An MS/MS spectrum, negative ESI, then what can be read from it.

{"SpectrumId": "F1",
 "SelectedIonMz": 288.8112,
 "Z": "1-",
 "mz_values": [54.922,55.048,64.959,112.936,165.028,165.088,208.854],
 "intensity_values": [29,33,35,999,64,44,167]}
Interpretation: Reads as inorganic or metal-containing ion. (p = 0.65). It comes off at 12.8 min. Collision energy 30.

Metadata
Instrument: Thermo Q Exactive Orbitrap
Sample: run type: pooled QC; method: negative mode, reversed phase; material: Cultured cells; chromatography: Reversed phase; Acquity UPLC HSS T3 (150 x 2.1mm,1.8um)
Data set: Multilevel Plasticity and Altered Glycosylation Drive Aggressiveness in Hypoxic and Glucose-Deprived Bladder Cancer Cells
